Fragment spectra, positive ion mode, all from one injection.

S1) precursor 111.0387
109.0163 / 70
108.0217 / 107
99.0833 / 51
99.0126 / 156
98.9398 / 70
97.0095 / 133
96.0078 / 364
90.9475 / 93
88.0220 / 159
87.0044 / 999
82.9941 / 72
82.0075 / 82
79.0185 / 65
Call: Unknown. RT = 5.6 min

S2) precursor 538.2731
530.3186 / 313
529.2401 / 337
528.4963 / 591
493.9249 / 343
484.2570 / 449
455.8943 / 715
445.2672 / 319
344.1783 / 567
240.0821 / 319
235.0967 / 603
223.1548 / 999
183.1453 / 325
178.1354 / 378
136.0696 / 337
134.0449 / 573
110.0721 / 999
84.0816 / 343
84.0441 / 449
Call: Fragments with one fitting formula: 84.0816 C5H10N+, 84.0441 C4H6NO+. RT = 2.1 min

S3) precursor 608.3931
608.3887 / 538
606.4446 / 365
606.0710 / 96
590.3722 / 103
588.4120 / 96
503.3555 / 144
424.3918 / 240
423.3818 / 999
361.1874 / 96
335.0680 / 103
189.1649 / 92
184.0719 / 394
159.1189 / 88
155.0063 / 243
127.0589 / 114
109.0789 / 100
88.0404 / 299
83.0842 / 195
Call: Likely the lipid LPS 24:1 (C30H58NO9P, [M+H]+). RT = 8.3 min.
Assigned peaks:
- 83.0842 C6H11+
- 88.0404 C3H6NO2+
- 184.0719 C5H15NO4P+
- 189.1649 C14H21+
- 423.3818 C27H51O3+
- 608.3887 precursor

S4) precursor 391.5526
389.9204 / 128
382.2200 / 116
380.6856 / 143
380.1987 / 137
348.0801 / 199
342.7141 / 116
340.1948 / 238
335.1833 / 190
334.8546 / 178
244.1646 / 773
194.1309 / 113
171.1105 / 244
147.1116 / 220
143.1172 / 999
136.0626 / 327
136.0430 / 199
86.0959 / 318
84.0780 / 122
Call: Fragments with one fitting formula: 147.1116 C6H15N2O2+, 86.0959 C5H12N+. RT = 2.0 min

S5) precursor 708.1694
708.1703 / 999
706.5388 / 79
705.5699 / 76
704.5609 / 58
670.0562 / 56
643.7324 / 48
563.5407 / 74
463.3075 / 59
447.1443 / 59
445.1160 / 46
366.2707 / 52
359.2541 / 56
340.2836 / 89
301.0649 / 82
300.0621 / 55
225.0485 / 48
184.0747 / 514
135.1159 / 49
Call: Unknown. RT = 10.3 min

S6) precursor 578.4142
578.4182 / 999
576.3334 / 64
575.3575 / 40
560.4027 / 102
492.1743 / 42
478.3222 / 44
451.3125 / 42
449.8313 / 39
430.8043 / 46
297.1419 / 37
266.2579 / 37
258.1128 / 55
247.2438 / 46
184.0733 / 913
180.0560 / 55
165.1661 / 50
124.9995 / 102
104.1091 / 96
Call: Likely the lipid LPC 22:1 (C30H60NO7P, [M+H]+). RT = 6.8 min.
Assigned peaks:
- 124.9995 C2H6O4P+
- 184.0733 C5H15NO4P+
- 247.2438 C18H31+
- 560.4027 C30H59NO6P+ loss of H2O
- 578.4182 precursor

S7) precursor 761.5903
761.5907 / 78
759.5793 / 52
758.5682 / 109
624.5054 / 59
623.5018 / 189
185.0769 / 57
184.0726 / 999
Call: Tentatively the lipid PC 34:1 (C42H82NO8P, [M+H]+). What was isolated is the M+1 isotope of that ion. RT = 11.2 min

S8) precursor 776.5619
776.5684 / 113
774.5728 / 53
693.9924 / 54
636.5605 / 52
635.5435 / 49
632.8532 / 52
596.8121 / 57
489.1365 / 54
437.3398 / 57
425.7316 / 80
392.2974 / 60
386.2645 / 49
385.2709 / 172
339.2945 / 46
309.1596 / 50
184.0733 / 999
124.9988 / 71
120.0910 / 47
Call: Ion formula probably C45H79NO7P+. RT = 6.7 min.
Assigned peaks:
- 124.9988 C2H6O4P+
- 184.0733 C5H15NO4P+
- 309.1596 C17H26O3P+
- 386.2645 C17H41NO6P+
- 635.5435 C43H71O3+

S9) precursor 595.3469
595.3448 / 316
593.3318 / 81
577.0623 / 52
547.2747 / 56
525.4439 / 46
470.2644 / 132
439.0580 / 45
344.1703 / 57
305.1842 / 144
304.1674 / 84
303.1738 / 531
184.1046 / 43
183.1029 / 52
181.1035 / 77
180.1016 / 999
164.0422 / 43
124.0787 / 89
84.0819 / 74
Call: Ion formula probably C33H47N4O6+. RT = 3.3 min.
Assigned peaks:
- 84.0819 C5H10N+
- 180.1016 C10H14NO2+
- 183.1029 C10H15O3+
- 303.1738 C22H23O+
- 305.1842 C17H25N2O3+
- 470.2644 C26H36N3O5+
- 595.3448 precursor

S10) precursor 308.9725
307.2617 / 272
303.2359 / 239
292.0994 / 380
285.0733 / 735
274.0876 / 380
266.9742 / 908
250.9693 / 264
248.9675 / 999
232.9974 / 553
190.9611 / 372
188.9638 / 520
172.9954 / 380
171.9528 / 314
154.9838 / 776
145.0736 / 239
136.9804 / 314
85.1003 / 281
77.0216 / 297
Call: Fragments with one fitting formula: 85.1003 C6H13+. RT = 3.5 min

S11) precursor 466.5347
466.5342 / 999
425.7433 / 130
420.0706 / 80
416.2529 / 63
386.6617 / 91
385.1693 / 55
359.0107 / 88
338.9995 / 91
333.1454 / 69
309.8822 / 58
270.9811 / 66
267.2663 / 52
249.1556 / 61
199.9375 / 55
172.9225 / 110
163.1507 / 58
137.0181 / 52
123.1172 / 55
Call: Ion formula probably C32H68N+. RT = 8.9 min

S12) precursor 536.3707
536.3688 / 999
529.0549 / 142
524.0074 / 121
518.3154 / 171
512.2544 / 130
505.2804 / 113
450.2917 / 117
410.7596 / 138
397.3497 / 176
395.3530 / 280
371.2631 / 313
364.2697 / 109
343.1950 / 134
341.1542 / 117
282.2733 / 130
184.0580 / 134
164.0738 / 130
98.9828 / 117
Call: Ion formula probably C27H55NO7P+. RT = 6.6 min

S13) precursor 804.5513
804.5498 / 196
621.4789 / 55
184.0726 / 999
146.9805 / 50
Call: Ion C46H79NO8P+, likely [M+H]+ of C46H78NO8P; structure open. RT = 8.0 min.
Assigned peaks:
- 184.0726 C5H15NO4P+
- 804.5498 precursor

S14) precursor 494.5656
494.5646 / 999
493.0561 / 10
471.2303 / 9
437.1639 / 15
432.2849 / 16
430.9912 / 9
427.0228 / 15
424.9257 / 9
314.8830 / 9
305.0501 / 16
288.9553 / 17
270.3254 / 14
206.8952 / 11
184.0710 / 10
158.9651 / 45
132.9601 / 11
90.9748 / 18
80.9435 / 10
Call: Ion formula probably C34H72N+. RT = 13.3 min

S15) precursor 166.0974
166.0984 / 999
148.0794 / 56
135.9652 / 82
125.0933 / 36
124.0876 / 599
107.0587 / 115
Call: Ion formula probably C8H12N3O+. This scan alone may not settle the call. RT = 10.2 min.
Assigned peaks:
- 124.0876 C6H10N3+ loss of C2H2O
- 166.0984 precursor

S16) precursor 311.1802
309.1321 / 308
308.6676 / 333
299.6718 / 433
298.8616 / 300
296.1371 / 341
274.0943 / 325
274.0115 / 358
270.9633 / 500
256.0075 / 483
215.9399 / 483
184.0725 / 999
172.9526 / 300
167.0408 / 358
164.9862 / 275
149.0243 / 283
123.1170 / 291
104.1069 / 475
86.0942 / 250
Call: Fragments with one fitting formula: 123.1170 C9H15+, 104.1069 C5H14NO+. RT = 5.4 min

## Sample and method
Source: Mus musculus
MS platform: maXis
Dataset: CalTech murine model autism study
